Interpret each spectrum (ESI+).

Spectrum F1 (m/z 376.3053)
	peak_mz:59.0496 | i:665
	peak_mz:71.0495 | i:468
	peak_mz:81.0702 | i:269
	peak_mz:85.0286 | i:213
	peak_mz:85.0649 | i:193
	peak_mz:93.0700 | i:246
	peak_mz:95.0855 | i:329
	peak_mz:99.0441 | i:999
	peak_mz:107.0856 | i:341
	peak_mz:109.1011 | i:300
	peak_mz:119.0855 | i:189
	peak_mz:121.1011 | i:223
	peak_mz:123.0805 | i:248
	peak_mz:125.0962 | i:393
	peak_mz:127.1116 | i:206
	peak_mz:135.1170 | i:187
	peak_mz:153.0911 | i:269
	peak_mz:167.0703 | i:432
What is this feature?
Likely formula C20H38O5 ([M+NH4]+, ion C20H42NO5+). Retention 178 s.
Fragment ions: 59.0496 = C3H7O+; 71.0495 = C4H7O+; 81.0702 = C6H9+; 85.0286 = C4H5O2+; 85.0649 = C5H9O+; 93.0700 = C7H9+; 95.0855 = C7H11+; 99.0441 = C5H7O2+; 107.0856 = C8H11+; 109.1011 = C8H13+; 119.0855 = C9H11+; 121.1011 = C9H13+; 123.0805 = C8H11O+; 125.0962 = C8H13O+; 127.1116 = C8H15O+; 135.1170 = C10H15+; 153.0911 = C9H13O2+; 167.0703 = C9H11O3+

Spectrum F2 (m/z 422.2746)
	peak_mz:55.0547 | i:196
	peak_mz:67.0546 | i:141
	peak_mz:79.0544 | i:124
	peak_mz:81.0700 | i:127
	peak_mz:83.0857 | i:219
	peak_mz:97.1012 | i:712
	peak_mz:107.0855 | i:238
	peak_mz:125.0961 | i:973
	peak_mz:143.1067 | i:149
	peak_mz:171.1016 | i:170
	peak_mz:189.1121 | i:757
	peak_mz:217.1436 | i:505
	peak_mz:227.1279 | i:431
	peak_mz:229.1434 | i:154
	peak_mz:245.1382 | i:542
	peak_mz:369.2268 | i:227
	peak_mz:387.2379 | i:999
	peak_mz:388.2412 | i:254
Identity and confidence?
Ion formula probably C20H40NO8+. Retention 179 s.
Fragment ions: 55.0547 = C4H7+; 67.0546 = C5H7+; 79.0544 = C6H7+; 81.0700 = C6H9+; 83.0857 = C6H11+; 97.1012 = C7H13+; 107.0855 = C8H11+; 125.0961 = C8H13O+; 143.1067 = C8H15O2+; 171.1016 = C9H15O3+; 189.1121 = C9H17O4+; 217.1436 = C11H21O4+; 227.1279 = C12H19O4+; 229.1434 = C12H21O4+; 245.1382 = C12H21O5+; 369.2268 = C20H33O6+ (loss of 2 H2O + NH3); 387.2379 = C20H35O7+ (loss of H2O + NH3)

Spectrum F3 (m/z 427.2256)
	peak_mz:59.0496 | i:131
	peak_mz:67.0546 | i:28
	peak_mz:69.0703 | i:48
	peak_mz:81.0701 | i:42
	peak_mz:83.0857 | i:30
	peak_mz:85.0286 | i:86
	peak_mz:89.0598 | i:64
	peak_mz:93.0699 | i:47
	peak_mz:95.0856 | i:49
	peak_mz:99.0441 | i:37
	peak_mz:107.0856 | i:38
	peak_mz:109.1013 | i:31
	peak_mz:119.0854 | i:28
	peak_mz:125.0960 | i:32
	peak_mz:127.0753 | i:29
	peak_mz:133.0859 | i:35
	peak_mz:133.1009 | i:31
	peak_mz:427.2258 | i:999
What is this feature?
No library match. Tentative formulas, best first: C21H35N2O5S+ (100% of fragment height). Low-mass fragments fit 133.1009 C10H13+, 119.0854 C9H11+, 109.1013 C8H13+, 107.0856 C8H11+, 95.0856 C7H11+, 93.0699 C7H9+, 89.0598 C4H9O2+, 85.0286 C4H5O2+, 83.0857 C6H11+, 81.0701 C6H9+, 69.0703 C5H9+, 67.0546 C5H7+, 59.0496 C3H7O+. Retention 179 s.

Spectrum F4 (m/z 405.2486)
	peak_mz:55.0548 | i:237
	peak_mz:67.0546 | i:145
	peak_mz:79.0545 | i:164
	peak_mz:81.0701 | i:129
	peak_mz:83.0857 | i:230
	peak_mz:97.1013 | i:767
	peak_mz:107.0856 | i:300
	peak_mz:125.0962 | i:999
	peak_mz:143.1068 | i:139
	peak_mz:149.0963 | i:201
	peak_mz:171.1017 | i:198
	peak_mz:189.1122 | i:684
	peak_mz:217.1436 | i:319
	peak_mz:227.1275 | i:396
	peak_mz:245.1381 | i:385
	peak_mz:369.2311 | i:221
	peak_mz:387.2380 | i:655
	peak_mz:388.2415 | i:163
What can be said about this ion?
Ion formula probably C20H37O8+. Retention 179 s.
Fragment ions: 55.0548 = C4H7+; 67.0546 = C5H7+; 79.0545 = C6H7+; 81.0701 = C6H9+; 83.0857 = C6H11+; 97.1013 = C7H13+; 107.0856 = C8H11+; 125.0962 = C8H13O+; 143.1068 = C8H15O2+; 149.0963 = C10H13O+; 171.1017 = C9H15O3+; 189.1122 = C9H17O4+; 217.1436 = C11H21O4+; 227.1275 = C12H19O4+; 245.1381 = C12H21O5+; 387.2380 = C20H35O7+ (loss of H2O)

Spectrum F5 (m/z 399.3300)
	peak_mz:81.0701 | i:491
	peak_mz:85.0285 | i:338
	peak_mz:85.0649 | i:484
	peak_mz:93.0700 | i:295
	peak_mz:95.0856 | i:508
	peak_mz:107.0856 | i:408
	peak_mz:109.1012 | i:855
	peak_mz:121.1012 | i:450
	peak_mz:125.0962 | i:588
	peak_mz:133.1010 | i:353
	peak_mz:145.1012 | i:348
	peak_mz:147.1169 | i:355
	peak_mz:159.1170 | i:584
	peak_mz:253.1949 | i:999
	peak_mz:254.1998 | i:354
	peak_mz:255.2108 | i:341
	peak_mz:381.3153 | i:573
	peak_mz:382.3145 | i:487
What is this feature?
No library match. Formula: undetermined. Low-mass fragments fit 159.1170 C12H15+, 147.1169 C11H15+, 145.1012 C11H13+, 133.1010 C10H13+, 121.1012 C9H13+, 109.1012 C8H13+, 107.0856 C8H11+, 95.0856 C7H11+, 93.0700 C7H9+, 85.0285 C4H5O2+, 81.0701 C6H9+. Retention 180 s.

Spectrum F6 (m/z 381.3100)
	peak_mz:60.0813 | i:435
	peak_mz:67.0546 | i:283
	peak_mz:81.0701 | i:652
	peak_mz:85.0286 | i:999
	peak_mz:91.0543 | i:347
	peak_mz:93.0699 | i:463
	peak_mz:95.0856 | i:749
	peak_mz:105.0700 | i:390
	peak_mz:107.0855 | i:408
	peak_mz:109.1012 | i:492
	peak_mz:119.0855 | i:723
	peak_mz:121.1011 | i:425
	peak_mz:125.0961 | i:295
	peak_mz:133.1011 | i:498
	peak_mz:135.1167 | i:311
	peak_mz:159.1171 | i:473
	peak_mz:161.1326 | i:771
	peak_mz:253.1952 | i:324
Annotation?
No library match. Tentative formulas, best first: C22H41N2O3+ (96% of fragment height). Low-mass fragments fit 161.1326 C12H17+, 159.1171 C12H15+, 135.1167 C10H15+, 133.1011 C10H13+, 121.1011 C9H13+, 119.0855 C9H11+, 109.1012 C8H13+, 107.0855 C8H11+, 105.0700 C8H9+, 95.0856 C7H11+, 93.0699 C7H9+, 91.0543 C7H7+, 85.0286 C4H5O2+, 81.0701 C6H9+, 67.0546 C5H7+, 60.0813 C3H10N+. Retention 180 s.

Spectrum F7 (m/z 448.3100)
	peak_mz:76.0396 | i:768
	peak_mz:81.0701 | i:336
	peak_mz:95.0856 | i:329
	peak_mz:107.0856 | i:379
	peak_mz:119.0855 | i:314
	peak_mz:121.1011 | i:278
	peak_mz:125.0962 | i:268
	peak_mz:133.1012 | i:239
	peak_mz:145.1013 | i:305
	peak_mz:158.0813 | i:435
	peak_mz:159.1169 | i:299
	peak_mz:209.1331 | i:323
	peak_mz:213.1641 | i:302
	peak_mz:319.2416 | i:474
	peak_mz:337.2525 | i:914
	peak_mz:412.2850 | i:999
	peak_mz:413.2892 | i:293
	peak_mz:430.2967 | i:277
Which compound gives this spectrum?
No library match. Formula: undetermined. Low-mass fragments fit 159.1169 C12H15+, 145.1013 C11H13+, 133.1012 C10H13+, 121.1011 C9H13+, 119.0855 C9H11+, 107.0856 C8H11+, 95.0856 C7H11+, 81.0701 C6H9+, 76.0396 C2H6NO2+. Retention 180 s.

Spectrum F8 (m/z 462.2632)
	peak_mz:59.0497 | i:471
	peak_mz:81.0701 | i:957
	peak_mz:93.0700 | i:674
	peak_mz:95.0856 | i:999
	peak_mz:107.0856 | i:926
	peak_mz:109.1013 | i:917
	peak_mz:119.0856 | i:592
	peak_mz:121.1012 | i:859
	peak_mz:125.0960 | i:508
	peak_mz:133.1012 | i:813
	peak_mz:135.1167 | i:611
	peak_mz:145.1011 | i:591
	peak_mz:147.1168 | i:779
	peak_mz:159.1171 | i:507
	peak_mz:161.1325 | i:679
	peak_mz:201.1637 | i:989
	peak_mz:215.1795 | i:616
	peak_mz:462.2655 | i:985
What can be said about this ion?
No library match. Tentative formulas, best first: C29H36NO4+ (100% of fragment height). Low-mass fragments fit 161.1325 C12H17+, 159.1171 C12H15+, 147.1168 C11H15+, 145.1011 C11H13+, 135.1167 C10H15+, 133.1012 C10H13+, 121.1012 C9H13+, 119.0856 C9H11+, 109.1013 C8H13+, 107.0856 C8H11+, 95.0856 C7H11+, 93.0700 C7H9+, 81.0701 C6H9+, 59.0497 C3H7O+. Retention 180 s.

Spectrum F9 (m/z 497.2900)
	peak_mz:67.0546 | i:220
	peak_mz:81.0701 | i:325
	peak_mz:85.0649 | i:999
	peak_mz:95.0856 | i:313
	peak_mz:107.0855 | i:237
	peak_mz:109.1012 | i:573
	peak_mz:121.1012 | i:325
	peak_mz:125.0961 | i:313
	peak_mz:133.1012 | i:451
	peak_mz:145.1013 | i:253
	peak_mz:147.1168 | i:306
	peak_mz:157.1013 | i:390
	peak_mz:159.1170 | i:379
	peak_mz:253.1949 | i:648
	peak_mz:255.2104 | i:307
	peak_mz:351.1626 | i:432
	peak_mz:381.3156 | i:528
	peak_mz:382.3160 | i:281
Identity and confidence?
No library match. Tentative formulas, best first: C30H41O6+ (90% of fragment height). Low-mass fragments fit 159.1170 C12H15+, 157.1013 C12H13+, 147.1168 C11H15+, 145.1013 C11H13+, 133.1012 C10H13+, 121.1012 C9H13+, 109.1012 C8H13+, 107.0855 C8H11+, 95.0856 C7H11+, 81.0701 C6H9+, 67.0546 C5H7+. Retention 181 s.

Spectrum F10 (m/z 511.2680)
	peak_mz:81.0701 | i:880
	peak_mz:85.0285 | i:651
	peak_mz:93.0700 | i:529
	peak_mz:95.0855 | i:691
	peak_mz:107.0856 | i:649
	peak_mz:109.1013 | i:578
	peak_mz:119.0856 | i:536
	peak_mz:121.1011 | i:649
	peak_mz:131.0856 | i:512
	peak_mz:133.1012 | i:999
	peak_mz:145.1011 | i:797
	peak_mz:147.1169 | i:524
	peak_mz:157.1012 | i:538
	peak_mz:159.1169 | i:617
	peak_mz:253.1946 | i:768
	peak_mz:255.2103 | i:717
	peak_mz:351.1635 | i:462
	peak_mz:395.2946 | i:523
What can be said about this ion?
Ion formula probably C27H43O7S+. Retention 181 s.
Fragment ions: 81.0701 = C6H9+; 85.0285 = C4H5O2+; 93.0700 = C7H9+; 95.0855 = C7H11+; 107.0856 = C8H11+; 109.1013 = C8H13+; 119.0856 = C9H11+; 121.1011 = C9H13+; 131.0856 = C10H11+; 133.1012 = C10H13+; 145.1011 = C11H13+; 147.1169 = C11H15+; 157.1012 = C12H13+; 159.1169 = C12H15+; 253.1946 = C19H25+; 255.2103 = C19H27+; 351.1635 = C19H27O4S+

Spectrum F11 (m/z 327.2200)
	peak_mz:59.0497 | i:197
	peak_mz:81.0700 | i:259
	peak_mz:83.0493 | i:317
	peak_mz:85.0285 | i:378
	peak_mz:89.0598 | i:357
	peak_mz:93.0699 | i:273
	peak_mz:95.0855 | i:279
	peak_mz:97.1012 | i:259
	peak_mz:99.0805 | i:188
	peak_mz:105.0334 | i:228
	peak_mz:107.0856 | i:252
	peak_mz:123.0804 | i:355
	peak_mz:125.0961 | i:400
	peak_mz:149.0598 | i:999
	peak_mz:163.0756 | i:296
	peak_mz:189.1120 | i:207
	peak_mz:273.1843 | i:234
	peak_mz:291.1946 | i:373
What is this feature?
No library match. Formula: undetermined. Low-mass fragments fit 107.0856 C8H11+, 97.1012 C7H13+, 95.0855 C7H11+, 93.0699 C7H9+, 89.0598 C4H9O2+, 85.0285 C4H5O2+, 81.0700 C6H9+, 59.0497 C3H7O+. Retention 181 s.

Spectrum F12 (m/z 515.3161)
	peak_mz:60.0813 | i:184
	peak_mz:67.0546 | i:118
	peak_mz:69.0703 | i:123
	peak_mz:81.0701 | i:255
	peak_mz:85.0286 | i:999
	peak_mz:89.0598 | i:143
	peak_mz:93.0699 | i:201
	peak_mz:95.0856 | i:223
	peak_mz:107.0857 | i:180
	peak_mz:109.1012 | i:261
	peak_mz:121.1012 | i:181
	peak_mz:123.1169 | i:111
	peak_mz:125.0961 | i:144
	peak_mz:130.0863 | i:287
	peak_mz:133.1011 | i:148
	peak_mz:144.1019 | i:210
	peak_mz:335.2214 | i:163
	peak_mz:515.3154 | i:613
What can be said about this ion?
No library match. Tentative formulas, best first: C26H47N2O6S+ (100% of fragment height). Low-mass fragments fit 133.1011 C10H13+, 123.1169 C9H15+, 121.1012 C9H13+, 109.1012 C8H13+, 107.0857 C8H11+, 95.0856 C7H11+, 93.0699 C7H9+, 89.0598 C4H9O2+, 85.0286 C4H5O2+, 81.0701 C6H9+, 69.0703 C5H9+, 67.0546 C5H7+, 60.0813 C3H10N+. Retention 182 s.

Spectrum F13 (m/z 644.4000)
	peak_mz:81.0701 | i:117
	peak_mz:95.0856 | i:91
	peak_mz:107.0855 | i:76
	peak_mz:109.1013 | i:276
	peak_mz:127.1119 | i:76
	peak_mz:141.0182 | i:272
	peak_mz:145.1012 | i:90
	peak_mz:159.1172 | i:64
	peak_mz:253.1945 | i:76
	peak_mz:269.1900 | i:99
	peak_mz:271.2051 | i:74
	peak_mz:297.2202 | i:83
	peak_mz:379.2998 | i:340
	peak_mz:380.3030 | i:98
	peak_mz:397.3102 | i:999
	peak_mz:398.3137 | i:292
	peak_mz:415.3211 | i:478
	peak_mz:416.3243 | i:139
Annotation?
Likely formula C33H54O11 ([M+NH4]+, ion C33H58NO11+). Retention 182 s.

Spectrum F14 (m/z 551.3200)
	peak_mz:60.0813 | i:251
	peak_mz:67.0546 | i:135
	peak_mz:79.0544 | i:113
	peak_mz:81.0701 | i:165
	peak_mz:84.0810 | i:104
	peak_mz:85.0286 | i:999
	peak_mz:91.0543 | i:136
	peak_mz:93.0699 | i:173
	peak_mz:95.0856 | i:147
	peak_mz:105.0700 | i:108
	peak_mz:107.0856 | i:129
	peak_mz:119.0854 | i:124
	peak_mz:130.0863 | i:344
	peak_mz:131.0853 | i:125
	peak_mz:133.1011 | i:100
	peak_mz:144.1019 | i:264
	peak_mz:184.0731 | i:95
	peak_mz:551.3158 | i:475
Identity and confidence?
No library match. Formula: undetermined. Low-mass fragments fit 133.1011 C10H13+, 131.0853 C10H11+, 119.0854 C9H11+, 107.0856 C8H11+, 105.0700 C8H9+, 95.0856 C7H11+, 93.0699 C7H9+, 91.0543 C7H7+, 85.0286 C4H5O2+, 84.0810 C5H10N+, 81.0701 C6H9+, 79.0544 C6H7+, 67.0546 C5H7+, 60.0813 C3H10N+. Retention 182 s.

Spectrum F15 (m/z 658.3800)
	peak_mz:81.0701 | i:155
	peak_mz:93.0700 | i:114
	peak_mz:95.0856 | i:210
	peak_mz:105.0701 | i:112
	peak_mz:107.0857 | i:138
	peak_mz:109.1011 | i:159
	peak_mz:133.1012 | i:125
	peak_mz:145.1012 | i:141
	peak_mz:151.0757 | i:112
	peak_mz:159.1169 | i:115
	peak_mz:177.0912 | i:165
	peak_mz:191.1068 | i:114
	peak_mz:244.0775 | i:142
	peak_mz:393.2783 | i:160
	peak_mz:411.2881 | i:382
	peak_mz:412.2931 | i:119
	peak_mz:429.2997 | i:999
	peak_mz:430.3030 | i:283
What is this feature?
Ion formula probably C33H56NO12+. Retention 183 s.
Fragment ions: 81.0701 = C6H9+; 93.0700 = C7H9+; 95.0856 = C7H11+; 105.0701 = C8H9+; 107.0857 = C8H11+; 109.1011 = C8H13+; 133.1012 = C10H13+; 145.1012 = C11H13+; 151.0757 = C9H11O2+; 159.1169 = C12H15+; 177.0912 = C11H13O2+; 191.1068 = C12H15O2+; 429.2997 = C27H41O4+

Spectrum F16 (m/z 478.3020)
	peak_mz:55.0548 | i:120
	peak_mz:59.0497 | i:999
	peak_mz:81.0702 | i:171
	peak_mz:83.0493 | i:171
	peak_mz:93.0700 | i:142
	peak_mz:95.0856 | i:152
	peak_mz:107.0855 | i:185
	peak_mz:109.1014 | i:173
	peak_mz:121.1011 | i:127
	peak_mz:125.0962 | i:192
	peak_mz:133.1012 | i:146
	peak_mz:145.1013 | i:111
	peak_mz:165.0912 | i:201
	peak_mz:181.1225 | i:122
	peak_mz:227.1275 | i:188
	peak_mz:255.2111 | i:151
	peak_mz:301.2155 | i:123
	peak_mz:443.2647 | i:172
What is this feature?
Likely formula C23H40O9 ([M+NH4]+, ion C23H44NO9+). Retention 184 s.
Fragment ions: 55.0548 = C4H7+; 59.0497 = C3H7O+; 81.0702 = C6H9+; 83.0493 = C5H7O+; 93.0700 = C7H9+; 95.0856 = C7H11+; 107.0855 = C8H11+; 109.1014 = C8H13+; 121.1011 = C9H13+; 125.0962 = C8H13O+; 133.1012 = C10H13+; 145.1013 = C11H13+; 165.0912 = C10H13O2+; 181.1225 = C11H17O2+; 227.1275 = C12H19O4+; 255.2111 = C19H27+; 301.2155 = C20H29O2+; 443.2647 = C23H39O8+ (loss of H2O + NH3)

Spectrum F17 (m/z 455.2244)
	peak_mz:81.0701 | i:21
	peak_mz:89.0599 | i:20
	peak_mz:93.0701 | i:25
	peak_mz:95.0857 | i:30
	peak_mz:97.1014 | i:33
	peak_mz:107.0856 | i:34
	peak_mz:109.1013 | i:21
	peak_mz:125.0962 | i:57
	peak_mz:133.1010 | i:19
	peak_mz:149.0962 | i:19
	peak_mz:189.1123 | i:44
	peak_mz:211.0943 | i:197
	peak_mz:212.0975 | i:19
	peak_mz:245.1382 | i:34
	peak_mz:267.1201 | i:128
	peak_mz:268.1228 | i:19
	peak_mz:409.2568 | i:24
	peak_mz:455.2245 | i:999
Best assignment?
Ion formula probably C21H36NaO9+. Retention 184 s.
Fragment ions: 81.0701 = C6H9+; 89.0599 = C4H9O2+; 93.0701 = C7H9+; 95.0857 = C7H11+; 97.1014 = C7H13+; 107.0856 = C8H11+; 109.1013 = C8H13+; 125.0962 = C8H13O+; 133.1010 = C10H13+; 149.0962 = C10H13O+; 189.1123 = C9H17O4+; 211.0943 = C9H16NaO4+; 245.1382 = C12H21O5+; 267.1201 = C12H20NaO5+; 455.2245 = C21H36NaO9+ (precursor)

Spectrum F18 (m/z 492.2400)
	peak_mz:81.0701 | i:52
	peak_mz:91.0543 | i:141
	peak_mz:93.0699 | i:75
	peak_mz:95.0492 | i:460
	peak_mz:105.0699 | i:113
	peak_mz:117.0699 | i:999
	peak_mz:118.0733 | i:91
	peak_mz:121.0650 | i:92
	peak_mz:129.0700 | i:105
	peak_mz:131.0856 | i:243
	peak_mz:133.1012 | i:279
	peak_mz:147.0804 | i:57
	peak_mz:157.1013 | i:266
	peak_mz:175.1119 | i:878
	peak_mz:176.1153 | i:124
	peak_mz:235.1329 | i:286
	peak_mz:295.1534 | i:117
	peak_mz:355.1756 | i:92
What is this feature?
Likely formula C22H34O11 ([M+NH4]+, ion C22H38NO11+). Retention 184 s.
Fragment ions: 81.0701 = C6H9+; 91.0543 = C7H7+; 93.0699 = C7H9+; 95.0492 = C6H7O+; 105.0699 = C8H9+; 117.0699 = C9H9+; 121.0650 = C8H9O+; 129.0700 = C10H9+; 131.0856 = C10H11+; 133.1012 = C10H13+; 147.0804 = C10H11O+; 157.1013 = C12H13+; 175.1119 = C12H15O+; 235.1329 = C14H19O3+; 295.1534 = C16H23O5+; 355.1756 = C18H27O7+

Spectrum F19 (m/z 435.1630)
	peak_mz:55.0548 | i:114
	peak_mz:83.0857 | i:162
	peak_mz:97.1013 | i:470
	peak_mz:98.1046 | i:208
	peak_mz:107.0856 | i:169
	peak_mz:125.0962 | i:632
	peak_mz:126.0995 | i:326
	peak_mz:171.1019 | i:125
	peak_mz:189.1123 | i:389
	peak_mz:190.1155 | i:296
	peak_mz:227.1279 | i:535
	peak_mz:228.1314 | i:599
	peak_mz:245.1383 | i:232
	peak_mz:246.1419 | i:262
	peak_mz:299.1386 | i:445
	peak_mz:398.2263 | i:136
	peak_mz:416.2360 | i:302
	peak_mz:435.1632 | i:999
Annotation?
Likely formula C20H28O9 ([M+Na]+, ion C20H28NaO9+). This ion alone may not settle the call. Retention 185 s.
Fragment ions: 55.0548 = C4H7+; 83.0857 = C6H11+; 97.1013 = C7H13+; 107.0856 = C8H11+; 125.0962 = C8H13O+; 171.1019 = C9H15O3+; 189.1123 = C9H17O4+; 227.1279 = C12H19O4+; 245.1383 = C12H21O5+; 246.1419 = C19H18+•; 435.1632 = C20H28NaO9+ (precursor)

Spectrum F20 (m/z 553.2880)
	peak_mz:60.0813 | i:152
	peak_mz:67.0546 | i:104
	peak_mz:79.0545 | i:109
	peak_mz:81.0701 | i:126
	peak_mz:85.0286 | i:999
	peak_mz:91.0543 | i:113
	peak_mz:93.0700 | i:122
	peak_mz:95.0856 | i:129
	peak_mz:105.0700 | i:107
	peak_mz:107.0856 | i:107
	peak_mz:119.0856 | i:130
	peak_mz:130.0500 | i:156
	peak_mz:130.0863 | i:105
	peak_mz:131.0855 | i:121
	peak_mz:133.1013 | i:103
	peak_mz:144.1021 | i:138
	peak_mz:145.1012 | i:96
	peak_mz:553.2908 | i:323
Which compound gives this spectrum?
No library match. Formula: undetermined. Low-mass fragments fit 145.1012 C11H13+, 133.1013 C10H13+, 131.0855 C10H11+, 130.0500 C5H8NO3+, 119.0856 C9H11+, 107.0856 C8H11+, 105.0700 C8H9+, 95.0856 C7H11+, 93.0700 C7H9+, 91.0543 C7H7+, 85.0286 C4H5O2+, 81.0701 C6H9+, 79.0545 C6H7+, 67.0546 C5H7+, 60.0813 C3H10N+. Retention 185 s.

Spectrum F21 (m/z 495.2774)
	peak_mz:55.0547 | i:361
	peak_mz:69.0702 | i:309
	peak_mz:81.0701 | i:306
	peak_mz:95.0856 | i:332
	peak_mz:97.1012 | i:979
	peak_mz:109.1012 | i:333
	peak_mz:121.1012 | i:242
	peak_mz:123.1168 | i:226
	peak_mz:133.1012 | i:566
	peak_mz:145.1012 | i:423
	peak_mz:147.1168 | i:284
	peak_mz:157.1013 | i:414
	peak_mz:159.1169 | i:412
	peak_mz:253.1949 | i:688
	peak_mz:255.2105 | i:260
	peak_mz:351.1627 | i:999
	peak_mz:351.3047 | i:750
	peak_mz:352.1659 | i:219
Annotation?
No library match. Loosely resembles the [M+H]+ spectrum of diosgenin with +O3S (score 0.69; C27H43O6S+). Tentative formulas, best first: C27H43O6S+ (93% of fragment height). Assuming C27H43O6S+: fragments: 351.3047 C26H39+, 351.1627 C19H27O4S+, 255.2105 C19H27+, 253.1949 C19H25+, 159.1169 C12H15+, 157.1013 C12H13+, 147.1168 C11H15+, 145.1012 C11H13+, 133.1012 C10H13+, 123.1168 C9H15+, 121.1012 C9H13+, 109.1012 C8H13+, 97.1012 C7H13+, 95.0856 C7H11+, 81.0701 C6H9+, 69.0702 C5H9+, 55.0547 C4H7+. Retention 185 s.

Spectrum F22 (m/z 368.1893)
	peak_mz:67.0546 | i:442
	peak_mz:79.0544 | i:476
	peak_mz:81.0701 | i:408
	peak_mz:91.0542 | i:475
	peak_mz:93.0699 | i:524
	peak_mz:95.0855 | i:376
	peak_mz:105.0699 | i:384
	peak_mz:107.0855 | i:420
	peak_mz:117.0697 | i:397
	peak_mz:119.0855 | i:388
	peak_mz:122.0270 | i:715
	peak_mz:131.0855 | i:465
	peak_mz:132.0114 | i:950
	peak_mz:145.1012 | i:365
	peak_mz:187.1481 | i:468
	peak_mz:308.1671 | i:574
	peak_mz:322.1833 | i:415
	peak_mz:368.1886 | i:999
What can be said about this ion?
Likely formula C19H29NO4S ([M+H]+, ion C19H30NO4S+). Retention 185 s.
Fragment ions: 67.0546 = C5H7+; 79.0544 = C6H7+; 81.0701 = C6H9+; 91.0542 = C7H7+; 93.0699 = C7H9+; 95.0855 = C7H11+; 105.0699 = C8H9+; 107.0855 = C8H11+; 117.0697 = C9H9+; 119.0855 = C9H11+; 122.0270 = C3H8NO2S+; 131.0855 = C10H11+; 132.0114 = C4H6NO2S+; 145.1012 = C11H13+; 187.1481 = C14H19+; 308.1671 = C17H26NO2S+ (loss of C2H4O2); 322.1833 = C18H28NO2S+ (loss of CH2O2); 368.1886 = C19H30NO4S+ (precursor)

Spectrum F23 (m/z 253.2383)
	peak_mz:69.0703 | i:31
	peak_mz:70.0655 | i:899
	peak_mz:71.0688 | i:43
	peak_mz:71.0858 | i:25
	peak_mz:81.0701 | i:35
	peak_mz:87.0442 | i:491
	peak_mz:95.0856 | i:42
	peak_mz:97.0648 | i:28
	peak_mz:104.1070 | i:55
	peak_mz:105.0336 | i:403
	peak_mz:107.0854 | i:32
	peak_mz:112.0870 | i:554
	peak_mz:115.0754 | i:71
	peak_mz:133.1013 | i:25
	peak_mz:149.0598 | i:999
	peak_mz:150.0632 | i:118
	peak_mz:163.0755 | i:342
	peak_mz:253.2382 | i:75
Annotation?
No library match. Formula: undetermined. Low-mass fragments fit 70.0655 C4H8N+. Retention 186 s.

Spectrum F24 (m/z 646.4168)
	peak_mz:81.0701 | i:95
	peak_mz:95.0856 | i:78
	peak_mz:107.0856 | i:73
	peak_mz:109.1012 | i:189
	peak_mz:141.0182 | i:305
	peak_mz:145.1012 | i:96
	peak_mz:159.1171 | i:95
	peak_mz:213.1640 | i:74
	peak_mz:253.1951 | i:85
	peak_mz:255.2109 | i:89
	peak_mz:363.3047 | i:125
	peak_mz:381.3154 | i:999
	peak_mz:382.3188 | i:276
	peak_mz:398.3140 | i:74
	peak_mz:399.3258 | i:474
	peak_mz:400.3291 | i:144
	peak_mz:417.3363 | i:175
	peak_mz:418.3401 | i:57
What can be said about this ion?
Likely formula C33H56O11 ([M+NH4]+, ion C33H60NO11+). Retention 186 s.

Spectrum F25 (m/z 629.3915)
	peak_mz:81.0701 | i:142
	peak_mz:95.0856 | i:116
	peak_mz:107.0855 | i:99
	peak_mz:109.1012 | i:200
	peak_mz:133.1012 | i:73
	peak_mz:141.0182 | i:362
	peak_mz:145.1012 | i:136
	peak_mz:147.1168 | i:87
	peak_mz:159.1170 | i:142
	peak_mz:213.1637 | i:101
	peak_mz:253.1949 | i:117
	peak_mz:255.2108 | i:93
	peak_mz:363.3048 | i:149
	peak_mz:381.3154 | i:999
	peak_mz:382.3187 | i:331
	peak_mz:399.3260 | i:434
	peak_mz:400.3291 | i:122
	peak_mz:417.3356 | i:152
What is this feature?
Likely formula C33H56O11 ([M+H]+, ion C33H57O11+). Retention 186 s.
Fragment ions: 81.0701 = C6H9+; 95.0856 = C7H11+; 107.0855 = C8H11+; 109.1012 = C8H13+; 133.1012 = C10H13+; 141.0182 = C6H5O4+; 145.1012 = C11H13+; 147.1168 = C11H15+; 159.1170 = C12H15+; 213.1637 = C16H21+; 253.1949 = C19H25+; 255.2108 = C19H27+; 399.3260 = C27H43O2+; 417.3356 = C27H45O3+

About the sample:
Organism: Homo sapiens
Mass spectrometer: Q Exactive
Material: feces
Method: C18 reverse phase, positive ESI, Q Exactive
Time: day 14
Extract: ethanol-water (9:1)
